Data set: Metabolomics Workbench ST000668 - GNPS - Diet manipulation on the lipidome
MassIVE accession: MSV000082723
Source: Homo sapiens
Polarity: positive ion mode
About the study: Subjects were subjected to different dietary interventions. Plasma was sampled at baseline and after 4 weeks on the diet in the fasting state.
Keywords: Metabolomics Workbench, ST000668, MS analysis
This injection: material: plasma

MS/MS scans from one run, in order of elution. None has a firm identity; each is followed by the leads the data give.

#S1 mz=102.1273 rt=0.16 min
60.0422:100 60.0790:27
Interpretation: Best ion formula, uncertain: C6H16N+. This scan alone may not settle the call. Much of the strong signal is not assigned to this ion.

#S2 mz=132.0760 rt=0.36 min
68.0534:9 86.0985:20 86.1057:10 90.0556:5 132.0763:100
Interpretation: Best ion formula, uncertain: C4H10N3O2+. This scan alone may not settle the call.

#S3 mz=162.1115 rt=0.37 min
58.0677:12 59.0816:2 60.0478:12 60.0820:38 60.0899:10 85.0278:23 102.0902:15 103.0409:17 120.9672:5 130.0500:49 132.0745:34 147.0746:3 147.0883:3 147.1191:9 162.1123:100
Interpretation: The ion is C7H16NO3+. This scan alone may not settle the call.

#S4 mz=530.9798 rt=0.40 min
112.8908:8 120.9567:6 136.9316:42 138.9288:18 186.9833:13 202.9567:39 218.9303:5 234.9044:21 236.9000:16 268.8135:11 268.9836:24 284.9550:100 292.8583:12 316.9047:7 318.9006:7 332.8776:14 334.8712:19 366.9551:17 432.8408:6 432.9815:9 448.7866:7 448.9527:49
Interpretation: Reads as inorganic or metal-containing ion. (p = 0.80)

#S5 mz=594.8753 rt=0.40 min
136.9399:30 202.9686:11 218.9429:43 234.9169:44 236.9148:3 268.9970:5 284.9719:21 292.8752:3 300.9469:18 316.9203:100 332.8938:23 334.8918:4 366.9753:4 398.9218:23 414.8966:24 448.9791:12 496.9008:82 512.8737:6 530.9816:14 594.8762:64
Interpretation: Reads as inorganic or metal-containing ion. (p = 0.80)

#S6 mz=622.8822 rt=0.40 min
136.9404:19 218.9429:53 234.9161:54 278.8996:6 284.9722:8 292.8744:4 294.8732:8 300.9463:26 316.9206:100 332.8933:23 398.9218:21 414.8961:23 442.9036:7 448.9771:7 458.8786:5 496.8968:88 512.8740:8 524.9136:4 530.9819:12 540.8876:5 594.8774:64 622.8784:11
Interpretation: Reads as inorganic or metal-containing ion. (p = 0.65)

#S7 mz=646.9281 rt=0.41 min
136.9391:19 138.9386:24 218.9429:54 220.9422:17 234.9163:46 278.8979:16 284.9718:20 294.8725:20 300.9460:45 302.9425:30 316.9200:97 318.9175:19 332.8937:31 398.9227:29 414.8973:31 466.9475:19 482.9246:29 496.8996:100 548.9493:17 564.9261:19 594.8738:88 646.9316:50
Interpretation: Reads as inorganic or metal-containing ion. (p = 0.80)

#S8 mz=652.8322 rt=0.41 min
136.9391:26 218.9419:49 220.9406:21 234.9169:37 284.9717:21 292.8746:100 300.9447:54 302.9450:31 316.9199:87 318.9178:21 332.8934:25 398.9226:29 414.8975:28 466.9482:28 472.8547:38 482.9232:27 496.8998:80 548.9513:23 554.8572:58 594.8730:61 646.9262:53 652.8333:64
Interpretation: Reads as inorganic or metal-containing ion. This scan alone may not settle the call. (p = 0.76)
